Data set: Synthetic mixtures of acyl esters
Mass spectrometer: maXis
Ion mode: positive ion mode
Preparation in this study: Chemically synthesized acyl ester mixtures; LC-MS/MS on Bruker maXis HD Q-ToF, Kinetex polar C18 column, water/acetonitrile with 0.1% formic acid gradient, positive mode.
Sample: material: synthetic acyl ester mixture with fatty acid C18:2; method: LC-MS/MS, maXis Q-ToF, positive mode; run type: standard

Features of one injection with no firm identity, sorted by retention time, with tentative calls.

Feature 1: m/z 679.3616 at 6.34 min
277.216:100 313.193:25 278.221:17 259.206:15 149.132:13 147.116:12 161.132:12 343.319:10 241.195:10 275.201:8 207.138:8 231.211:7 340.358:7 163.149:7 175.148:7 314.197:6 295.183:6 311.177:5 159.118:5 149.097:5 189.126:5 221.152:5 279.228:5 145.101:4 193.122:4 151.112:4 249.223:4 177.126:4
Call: No annotation.

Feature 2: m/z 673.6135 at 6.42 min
263.237:100[C18H31O+] 245.226:94[C18H29+] 340.358:51 161.132:28 147.116:28 264.241:24 175.147:24 163.146:23 149.132:21 246.229:20 179.179:19[C13H23+] 165.127:17 151.111:15 189.164:14[C14H21+] 337.311:14 165.162:14 179.142:13[C12H19O+] 181.159:13[C12H21O+] 193.160:12 277.216:12 167.142:11[C11H19O+] 341.362:10 153.128:9 221.226:9[C16H29+] 207.174:9[C14H23O+] 151.146:8 281.246:7[C18H33O2+] 203.180:6[C15H23+]
Call: Best ion formula, uncertain: C44H81O4+. Class: Fatty Acyls.

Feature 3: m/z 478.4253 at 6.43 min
198.185:100[C12H24NO+] 181.159:46[C12H21O+] 163.147:43 216.197:15 199.188:14 156.174:6[C10H22N+] 182.162:5 164.149:4 149.132:4 263.238:4 175.147:4
Call: Ion C30H56NO3+, likely [M+H]+ of C30H55NO3; structure open. Class: Fatty Acyls.

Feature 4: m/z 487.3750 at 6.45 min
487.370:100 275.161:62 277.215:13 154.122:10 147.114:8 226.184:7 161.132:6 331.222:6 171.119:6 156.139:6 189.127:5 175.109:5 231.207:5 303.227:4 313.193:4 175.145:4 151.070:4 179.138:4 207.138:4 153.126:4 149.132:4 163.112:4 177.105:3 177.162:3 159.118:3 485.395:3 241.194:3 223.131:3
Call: Fragments with one fitting formula: 154.122 C9H16NO+.

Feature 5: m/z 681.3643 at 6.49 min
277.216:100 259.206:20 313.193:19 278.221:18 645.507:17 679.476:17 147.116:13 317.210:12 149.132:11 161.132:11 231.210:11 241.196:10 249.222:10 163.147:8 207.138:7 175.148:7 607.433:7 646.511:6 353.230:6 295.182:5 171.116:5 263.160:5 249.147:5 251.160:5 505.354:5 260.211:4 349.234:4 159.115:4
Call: Fragments with one fitting formula: 171.116 C13H15+.

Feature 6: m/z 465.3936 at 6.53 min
149.132:100 167.143:53[C11H19O+] 263.237:50[C18H31O+] 245.225:37[C18H29+] 147.117:26 161.132:24 163.148:22 175.148:21 185.153:18[C11H21O2+] 179.142:16[C12H19O+] 246.231:14 151.150:13 150.136:12 151.111:11 264.240:11 299.063:11 184.109:10 168.148:9 189.167:8 179.175:5 219.213:5 221.191:5 207.173:5[C14H23O+] 359.021:4 176.150:4 181.156:4 261.225:4 221.227:4[C16H29+]
Call: Ion C29H53O4+, likely [M+H]+ of C29H52O4; structure open. Class: Fatty Acyls.
Possible structures for C29H52O4 [M+H]+ (probability): C=CCCCCCCCCC(=O)OC(CC=CCCCCCCCC(=O)O)CCCCCC 17%; 7-[(9Z,12Z)-octadeca-9,12-dienoyl]oxyundecanoic acid, CCCCCC=CCC=CCCCCCCCC(=O)OC(CCCC)CCCCCC(=O)O 6%; 3-[(9Z,12Z)-octadeca-9,12-dienoyl]oxyundecanoic acid, CCCCCC=CCC=CCCCCCCCC(=O)OC(CCCCCCCC)CC(=O)O 4%; 3-hydroxy nonanoic acid-C20:2, CCCCCC=CCC=CCCCCCCCCCC(=O)OC(CCCCCC)CC(=O)O 3%; something else 70%

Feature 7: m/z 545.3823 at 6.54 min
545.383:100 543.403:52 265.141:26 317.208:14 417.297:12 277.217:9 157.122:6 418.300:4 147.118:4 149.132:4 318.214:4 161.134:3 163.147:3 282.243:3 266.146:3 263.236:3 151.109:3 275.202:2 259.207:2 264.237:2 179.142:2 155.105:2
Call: Fragments with one fitting formula: 157.122 C9H17O2+.

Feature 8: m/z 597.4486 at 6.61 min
597.449:100[C36H62NaO5+ precursor] 317.208:78[C18H30NaO3+] 318.213:16 277.215:5 559.399:4 497.360:3[C30H50NaO4+] 595.436:3 303.227:3 594.442:2
Call: Best ion formula, uncertain: C36H62NaO5+.

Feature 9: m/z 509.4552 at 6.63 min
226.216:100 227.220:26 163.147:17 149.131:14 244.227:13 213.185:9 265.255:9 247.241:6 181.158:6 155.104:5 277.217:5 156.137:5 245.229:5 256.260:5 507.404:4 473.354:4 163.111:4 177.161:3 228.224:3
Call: Best ion formula, uncertain: C32H61O4+. Some main peaks are unassigned, so the spectrum may be mixed.

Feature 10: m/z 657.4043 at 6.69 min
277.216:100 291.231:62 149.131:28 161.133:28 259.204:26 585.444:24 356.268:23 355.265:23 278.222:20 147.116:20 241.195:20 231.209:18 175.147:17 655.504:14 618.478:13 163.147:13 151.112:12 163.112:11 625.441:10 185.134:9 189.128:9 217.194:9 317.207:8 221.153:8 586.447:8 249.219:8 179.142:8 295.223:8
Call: No confident match or formula.

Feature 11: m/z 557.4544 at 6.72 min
277.217:100 557.454:71[C36H61O4+ precursor] 151.111:45 147.114:38 163.112:36 149.132:35 161.132:31 175.148:23 539.446:19[C36H59O3+ (loss of H2O)] 278.219:17 153.129:16 177.164:15[C13H21+] 263.237:15[C18H31O+] 163.147:13 159.117:12 179.142:12[C12H19O+] 259.205:11[C18H27O+] 173.134:11 555.463:11 159.096:10 317.214:10 275.197:9 185.133:9 251.238:8 164.113:8 227.200:8[C14H27O2+] 317.248:8[C21H33O2+] 269.247:8[C17H33O2+]
Call: Ion formula C36H61O4+; adduct and structure open. Class: Fatty Acyls.

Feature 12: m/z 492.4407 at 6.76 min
212.201:100[C13H26NO+] 195.173:25 230.209:13 177.162:13 213.205:13 149.132:7 178.171:7 277.212:6 489.370:6 263.241:6 181.156:5 194.190:5[C13H24N+] 359.294:4 214.211:4 147.115:4 196.179:4 490.402:4
Call: A weak lead: Cer 31:3;O2, C31H57NO3, [M+H]+.

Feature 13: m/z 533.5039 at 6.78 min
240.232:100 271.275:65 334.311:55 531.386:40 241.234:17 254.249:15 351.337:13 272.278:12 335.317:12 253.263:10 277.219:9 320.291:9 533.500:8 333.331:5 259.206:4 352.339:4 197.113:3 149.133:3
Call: Tentative formulas, best first: C34H65N2O2+ 0.69. If C34H65N2O2+: assigned ions: 351.337 C22H43N2O+, 334.311 C22H40NO+, 271.275 C16H35N2O+, 259.206 C18H27O+, 253.263 C16H33N2+, 240.232 C15H30NO+.

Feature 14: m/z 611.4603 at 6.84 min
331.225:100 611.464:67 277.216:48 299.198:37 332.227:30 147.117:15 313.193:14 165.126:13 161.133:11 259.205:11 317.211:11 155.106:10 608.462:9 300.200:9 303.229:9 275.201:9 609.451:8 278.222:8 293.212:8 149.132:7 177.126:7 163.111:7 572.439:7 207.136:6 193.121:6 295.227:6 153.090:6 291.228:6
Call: Unassigned.

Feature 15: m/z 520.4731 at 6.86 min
240.232:100[C15H30NO+] 258.242:32[C15H32NO2+] 241.236:22 303.194:17 223.205:12[C15H27O+] 205.196:11 149.133:11 517.370:10 518.372:7 263.233:6 251.160:6 147.116:6 259.245:6 237.220:5[C16H29O+] 163.147:5 177.164:4[C13H21+] 255.235:4 153.127:4 503.445:4[C33H59O3+ (loss of NH3)] 195.138:4 277.211:4 159.117:3 224.206:3
Call: Ion C33H62NO3+, likely [M+H]+ of C33H61NO3; structure open. Class: Fatty Acyls.
Possible structures for C33H61NO3 [M+H]+ (probability): 3-(dodecanoylamino)propyl (9Z,12Z)-octadeca-9,12-dienoate, CCCCCC=CCC=CCCCCCCCC(=O)OCCCNC(=O)CCCCCCCCCCC 38%; something else 62%

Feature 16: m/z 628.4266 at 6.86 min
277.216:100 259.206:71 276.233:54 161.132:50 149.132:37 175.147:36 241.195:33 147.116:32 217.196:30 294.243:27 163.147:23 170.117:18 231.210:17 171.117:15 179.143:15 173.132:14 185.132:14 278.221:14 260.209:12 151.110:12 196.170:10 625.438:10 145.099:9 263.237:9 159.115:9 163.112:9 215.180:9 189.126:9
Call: Fragments with one fitting formula: 173.132 C13H17+, 171.117 C13H15+.

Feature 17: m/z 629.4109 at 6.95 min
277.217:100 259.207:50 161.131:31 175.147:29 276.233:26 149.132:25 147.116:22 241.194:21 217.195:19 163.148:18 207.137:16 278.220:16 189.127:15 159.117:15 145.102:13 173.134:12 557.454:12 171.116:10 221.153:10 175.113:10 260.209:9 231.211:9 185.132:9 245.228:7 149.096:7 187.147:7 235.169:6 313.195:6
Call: Fragments with one fitting formula: 171.116 C13H15+.

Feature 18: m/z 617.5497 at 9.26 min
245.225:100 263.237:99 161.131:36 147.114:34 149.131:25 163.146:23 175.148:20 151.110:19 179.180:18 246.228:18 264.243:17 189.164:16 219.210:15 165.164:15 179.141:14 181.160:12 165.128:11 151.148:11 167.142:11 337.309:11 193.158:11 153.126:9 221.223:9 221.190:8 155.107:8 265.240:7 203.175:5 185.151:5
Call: Ion formula C40H73O4+; adduct and structure open.

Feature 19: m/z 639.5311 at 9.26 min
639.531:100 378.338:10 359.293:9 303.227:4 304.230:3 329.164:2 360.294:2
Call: Ion formula C40H72NaO4+; adduct and structure open. Another ion of the same compound would help confirm this.

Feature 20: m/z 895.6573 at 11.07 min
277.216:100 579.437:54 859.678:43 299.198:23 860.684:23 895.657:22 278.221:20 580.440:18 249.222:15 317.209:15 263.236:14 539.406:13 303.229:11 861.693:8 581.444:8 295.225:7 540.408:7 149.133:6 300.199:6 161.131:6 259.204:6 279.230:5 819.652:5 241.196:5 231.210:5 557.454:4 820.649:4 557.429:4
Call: Neutral losses: HCl to 859.678.
